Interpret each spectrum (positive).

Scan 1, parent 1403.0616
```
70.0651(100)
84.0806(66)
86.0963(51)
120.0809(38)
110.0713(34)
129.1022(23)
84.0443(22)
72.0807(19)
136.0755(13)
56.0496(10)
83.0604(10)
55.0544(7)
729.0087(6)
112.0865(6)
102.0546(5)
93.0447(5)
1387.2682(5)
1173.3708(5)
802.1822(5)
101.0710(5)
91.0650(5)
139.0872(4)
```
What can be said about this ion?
By mass alone: 120.0809 C8H10N+, 110.0713 C5H8N3+, 86.0963 C5H12N+, 84.0806 C5H10N+, 70.0651 C4H8N+. No confident formula. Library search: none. Eluted at 300 s.

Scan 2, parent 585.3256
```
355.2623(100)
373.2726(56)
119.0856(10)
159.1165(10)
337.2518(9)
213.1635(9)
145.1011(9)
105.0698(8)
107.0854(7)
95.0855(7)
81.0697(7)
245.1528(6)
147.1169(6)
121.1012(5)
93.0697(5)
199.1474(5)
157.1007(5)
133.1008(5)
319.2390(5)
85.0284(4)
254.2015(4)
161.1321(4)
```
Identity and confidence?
[M+H]+ of C30H48O11; probably Cholic acid glucuronide, CC(CCC(=O)O)C1CCC2C3C(O)CC4CC(OC5OC(C(=O)O)C(O)C(O)C5O)CCC4(C)C3CC(O)C12C or a near isomer. Estimated probability 0.86. Eluted at 341 s.

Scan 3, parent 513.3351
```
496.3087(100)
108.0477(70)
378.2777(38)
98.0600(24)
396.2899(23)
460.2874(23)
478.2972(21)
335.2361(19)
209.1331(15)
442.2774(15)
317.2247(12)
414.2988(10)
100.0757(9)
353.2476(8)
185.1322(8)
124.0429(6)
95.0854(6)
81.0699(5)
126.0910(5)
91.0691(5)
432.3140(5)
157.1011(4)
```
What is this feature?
Neutral losses: NH3 to 496.3087, H2O + NH3 to 478.2972. Likely CC(CCC(=O)NCCS(C)=O)C1CCC2C3C(=O)CC4CC(O)CCC4(C)C3CC(O)C12C (C27H45NO5S, [M+NH4]+). Estimated probability 0.72. Eluted at 332 s.
Ranked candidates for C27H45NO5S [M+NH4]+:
CC(CCC(=O)NCCS(C)=O)C1CCC2C3C(=O)CC4CC(O)CCC4(C)C3CC(O)C12C, p=0.72
other, p=0.28

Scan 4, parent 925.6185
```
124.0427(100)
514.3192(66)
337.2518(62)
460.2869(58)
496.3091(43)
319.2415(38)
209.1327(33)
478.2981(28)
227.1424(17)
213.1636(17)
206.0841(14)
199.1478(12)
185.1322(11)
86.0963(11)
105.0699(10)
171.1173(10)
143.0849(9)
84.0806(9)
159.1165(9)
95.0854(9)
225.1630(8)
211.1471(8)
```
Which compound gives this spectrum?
By mass alone: 171.1173 C13H15+, 143.0849 C11H11+, 105.0699 C8H9+, 86.0963 C5H12N+, 84.0806 C5H10N+. No confident formula. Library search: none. Eluted at 350 s.

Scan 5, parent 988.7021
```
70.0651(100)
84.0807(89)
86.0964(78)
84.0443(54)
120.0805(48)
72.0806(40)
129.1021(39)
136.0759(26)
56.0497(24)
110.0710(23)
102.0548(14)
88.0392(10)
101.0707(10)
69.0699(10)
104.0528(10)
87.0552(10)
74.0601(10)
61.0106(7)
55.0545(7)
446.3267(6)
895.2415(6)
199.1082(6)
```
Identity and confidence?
By mass alone: 120.0805 C8H10N+, 86.0964 C5H12N+, 84.0807 C5H10N+, 84.0443 C4H6NO+, 70.0651 C4H8N+. No confident formula. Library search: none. Eluted at 313 s.

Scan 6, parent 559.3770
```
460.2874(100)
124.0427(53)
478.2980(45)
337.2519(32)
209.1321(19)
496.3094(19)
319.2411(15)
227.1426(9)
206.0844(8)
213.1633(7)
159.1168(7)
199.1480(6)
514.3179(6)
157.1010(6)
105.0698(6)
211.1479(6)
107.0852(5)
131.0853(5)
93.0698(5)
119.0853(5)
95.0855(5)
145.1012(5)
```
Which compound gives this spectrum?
C29H55N2O6S+; most likely C29H51NO6S as [M+NH4]+. No structure assigned. Estimated probability 0.90. Eluted at 352 s.

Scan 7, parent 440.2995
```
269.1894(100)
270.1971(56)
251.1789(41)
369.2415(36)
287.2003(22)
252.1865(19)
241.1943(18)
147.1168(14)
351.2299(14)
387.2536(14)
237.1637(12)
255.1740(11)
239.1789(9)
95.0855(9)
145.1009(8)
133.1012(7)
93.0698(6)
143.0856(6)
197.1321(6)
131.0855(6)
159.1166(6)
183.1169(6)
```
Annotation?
C24H42NO6+; most likely C24H38O6 as [M+NH4]+. No structure assigned. Some main peaks are unassigned, so the spectrum may be mixed. Eluted at 320 s.

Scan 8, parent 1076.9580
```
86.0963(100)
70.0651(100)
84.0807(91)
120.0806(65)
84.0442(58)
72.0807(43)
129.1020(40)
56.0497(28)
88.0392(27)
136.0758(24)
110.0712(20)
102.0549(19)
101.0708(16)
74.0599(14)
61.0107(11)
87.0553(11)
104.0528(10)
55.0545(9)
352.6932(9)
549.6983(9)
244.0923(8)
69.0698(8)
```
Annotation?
By mass alone: 120.0806 C8H10N+, 86.0963 C5H12N+, 84.0807 C5H10N+, 84.0442 C4H6NO+, 70.0651 C4H8N+. No confident formula. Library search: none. Eluted at 312 s.

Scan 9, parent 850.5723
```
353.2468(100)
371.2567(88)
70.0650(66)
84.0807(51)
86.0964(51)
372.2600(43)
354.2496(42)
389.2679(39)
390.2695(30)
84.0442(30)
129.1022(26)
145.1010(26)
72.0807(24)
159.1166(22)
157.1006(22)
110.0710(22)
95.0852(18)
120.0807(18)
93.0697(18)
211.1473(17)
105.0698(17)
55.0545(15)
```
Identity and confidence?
By mass alone: 129.1022 C6H13N2O+, 86.0964 C5H12N+, 84.0807 C5H10N+, 84.0442 C4H6NO+, 70.0650 C4H8N+. No confident formula. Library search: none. Eluted at 307 s.

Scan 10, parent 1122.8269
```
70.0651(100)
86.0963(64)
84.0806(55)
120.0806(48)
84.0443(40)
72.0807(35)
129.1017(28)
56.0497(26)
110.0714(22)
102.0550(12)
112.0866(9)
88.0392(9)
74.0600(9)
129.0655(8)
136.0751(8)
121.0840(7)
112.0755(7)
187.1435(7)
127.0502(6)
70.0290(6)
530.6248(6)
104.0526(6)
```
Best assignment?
By mass alone: 120.0806 C8H10N+, 86.0963 C5H12N+, 84.0806 C5H10N+, 84.0443 C4H6NO+, 70.0651 C4H8N+. No confident formula. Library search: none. Eluted at 312 s.

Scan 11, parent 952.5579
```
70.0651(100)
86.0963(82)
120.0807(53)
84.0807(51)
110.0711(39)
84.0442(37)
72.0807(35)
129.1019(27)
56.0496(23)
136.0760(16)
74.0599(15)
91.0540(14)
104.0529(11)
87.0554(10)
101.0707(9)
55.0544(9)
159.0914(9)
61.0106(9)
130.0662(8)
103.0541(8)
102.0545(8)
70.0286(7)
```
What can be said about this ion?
By mass alone: 120.0807 C8H10N+, 110.0711 C5H8N3+, 86.0963 C5H12N+, 84.0807 C5H10N+, 70.0651 C4H8N+. No confident formula. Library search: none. Eluted at 307 s.

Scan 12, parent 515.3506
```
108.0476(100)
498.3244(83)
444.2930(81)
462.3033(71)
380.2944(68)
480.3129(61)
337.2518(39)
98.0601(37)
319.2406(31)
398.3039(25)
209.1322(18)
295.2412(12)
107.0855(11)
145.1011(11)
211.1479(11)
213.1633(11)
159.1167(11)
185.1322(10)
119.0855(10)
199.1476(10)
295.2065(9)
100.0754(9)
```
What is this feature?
Neutral losses: NH3 to 498.3244, H2O + NH3 to 480.3129. Likely CC(CCC(=O)NCCS(C)=O)C1CCC2C3C(O)CC4CC(O)CCC4(C)C3CC(O)C12C (C27H47NO5S, [M+NH4]+). Estimated probability 0.75. Eluted at 337 s.
Ranked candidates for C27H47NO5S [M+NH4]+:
CC(CCC(=O)NCCS(C)=O)C1CCC2C3C(O)CC4CC(O)CCC4(C)C3CC(O)C12C, p=0.75
other, p=0.25

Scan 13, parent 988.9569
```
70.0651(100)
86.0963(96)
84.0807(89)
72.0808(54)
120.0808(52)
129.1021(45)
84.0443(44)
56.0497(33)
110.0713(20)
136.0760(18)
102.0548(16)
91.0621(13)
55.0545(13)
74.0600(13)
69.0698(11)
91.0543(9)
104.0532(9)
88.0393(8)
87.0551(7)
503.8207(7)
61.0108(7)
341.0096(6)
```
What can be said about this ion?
By mass alone: 120.0808 C8H10N+, 86.0963 C5H12N+, 84.0807 C5H10N+, 72.0808 C4H10N+, 70.0651 C4H8N+. No confident formula. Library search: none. Eluted at 324 s.

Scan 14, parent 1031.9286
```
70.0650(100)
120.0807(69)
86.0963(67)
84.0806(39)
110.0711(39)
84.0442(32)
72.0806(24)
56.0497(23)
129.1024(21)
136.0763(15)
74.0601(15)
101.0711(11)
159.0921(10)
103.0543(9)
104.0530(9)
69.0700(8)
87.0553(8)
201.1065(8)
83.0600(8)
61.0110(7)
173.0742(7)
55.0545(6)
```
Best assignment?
By mass alone: 120.0807 C8H10N+, 110.0711 C5H8N3+, 86.0963 C5H12N+, 84.0806 C5H10N+, 70.0650 C4H8N+. No confident formula. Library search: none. Eluted at 305 s.

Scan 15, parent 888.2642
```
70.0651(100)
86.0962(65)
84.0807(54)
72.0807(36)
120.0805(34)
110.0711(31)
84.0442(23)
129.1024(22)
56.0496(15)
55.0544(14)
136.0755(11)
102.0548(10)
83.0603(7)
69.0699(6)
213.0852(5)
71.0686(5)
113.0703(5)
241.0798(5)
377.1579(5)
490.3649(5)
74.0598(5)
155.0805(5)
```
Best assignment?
By mass alone: 120.0805 C8H10N+, 86.0962 C5H12N+, 84.0807 C5H10N+, 72.0807 C4H10N+, 70.0651 C4H8N+. No confident formula. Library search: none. Eluted at 315 s.

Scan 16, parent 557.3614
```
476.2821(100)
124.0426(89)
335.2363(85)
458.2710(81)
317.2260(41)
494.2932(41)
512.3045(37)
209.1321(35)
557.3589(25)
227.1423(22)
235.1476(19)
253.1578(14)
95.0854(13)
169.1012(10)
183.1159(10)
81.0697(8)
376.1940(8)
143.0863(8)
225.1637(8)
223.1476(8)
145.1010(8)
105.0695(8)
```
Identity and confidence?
Neutral losses: C2H7N to 512.3045. Ion formula probably C29H53N2O6S+. Another ion of the same compound would help confirm this. Estimated probability 0.52. Eluted at 346 s.

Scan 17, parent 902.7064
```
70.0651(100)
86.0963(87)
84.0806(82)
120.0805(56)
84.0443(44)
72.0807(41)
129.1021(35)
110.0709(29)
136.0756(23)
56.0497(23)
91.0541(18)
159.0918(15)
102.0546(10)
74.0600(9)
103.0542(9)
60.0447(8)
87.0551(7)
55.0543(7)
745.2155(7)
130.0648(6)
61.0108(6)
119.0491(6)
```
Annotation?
By mass alone: 120.0805 C8H10N+, 86.0963 C5H12N+, 84.0806 C5H10N+, 84.0443 C4H6NO+, 70.0651 C4H8N+. No confident formula. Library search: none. Eluted at 303 s.

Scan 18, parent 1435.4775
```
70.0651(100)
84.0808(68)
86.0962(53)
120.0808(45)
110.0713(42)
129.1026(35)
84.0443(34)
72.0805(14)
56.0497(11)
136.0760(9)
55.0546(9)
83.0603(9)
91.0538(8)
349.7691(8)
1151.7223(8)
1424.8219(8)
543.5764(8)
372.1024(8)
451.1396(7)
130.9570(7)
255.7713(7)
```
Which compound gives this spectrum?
By mass alone: 120.0808 C8H10N+, 110.0713 C5H8N3+, 86.0962 C5H12N+, 84.0808 C5H10N+, 70.0651 C4H8N+. No confident formula. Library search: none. Eluted at 301 s.

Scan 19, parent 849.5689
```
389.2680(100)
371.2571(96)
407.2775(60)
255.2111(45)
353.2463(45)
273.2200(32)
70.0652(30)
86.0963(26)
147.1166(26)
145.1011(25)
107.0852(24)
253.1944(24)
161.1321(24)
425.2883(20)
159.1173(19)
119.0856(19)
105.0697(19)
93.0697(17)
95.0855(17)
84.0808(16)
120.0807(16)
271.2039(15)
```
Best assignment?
By mass alone: 147.1166 C11H15+, 145.1011 C11H13+, 107.0852 C8H11+, 86.0963 C5H12N+, 70.0652 C4H8N+. No confident formula. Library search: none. Eluted at 327 s.

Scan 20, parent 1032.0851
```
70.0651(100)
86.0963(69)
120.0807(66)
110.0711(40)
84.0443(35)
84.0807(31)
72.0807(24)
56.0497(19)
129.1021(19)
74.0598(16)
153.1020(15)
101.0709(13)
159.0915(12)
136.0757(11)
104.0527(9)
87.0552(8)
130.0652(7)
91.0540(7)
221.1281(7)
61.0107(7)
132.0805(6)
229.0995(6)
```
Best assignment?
By mass alone: 120.0807 C8H10N+, 110.0711 C5H8N3+, 86.0963 C5H12N+, 84.0443 C4H6NO+, 70.0651 C4H8N+. No confident formula. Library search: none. Eluted at 305 s.

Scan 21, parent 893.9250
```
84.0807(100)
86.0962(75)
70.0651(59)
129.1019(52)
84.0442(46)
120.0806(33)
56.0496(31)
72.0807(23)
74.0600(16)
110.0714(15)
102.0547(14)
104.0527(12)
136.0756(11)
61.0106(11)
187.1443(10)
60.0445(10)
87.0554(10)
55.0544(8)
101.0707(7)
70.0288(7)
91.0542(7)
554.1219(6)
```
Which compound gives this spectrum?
By mass alone: 129.1019 C6H13N2O+, 86.0962 C5H12N+, 84.0807 C5H10N+, 84.0442 C4H6NO+, 70.0651 C4H8N+. No confident formula. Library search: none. Eluted at 319 s.

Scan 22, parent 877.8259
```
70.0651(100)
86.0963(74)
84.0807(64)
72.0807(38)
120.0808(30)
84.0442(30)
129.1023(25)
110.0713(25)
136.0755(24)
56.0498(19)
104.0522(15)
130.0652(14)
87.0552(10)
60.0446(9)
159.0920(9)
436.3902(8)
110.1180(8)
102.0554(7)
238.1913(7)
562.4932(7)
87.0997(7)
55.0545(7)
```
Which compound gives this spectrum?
By mass alone: 120.0808 C8H10N+, 86.0963 C5H12N+, 84.0807 C5H10N+, 72.0807 C4H10N+, 70.0651 C4H8N+. No confident formula. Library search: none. Eluted at 302 s.

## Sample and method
Organism: Mus musculus
Acquired on: Q Exactive
Material: ileum
Extract: 70% methanol
Title: BAAT knockout mouse metabolome
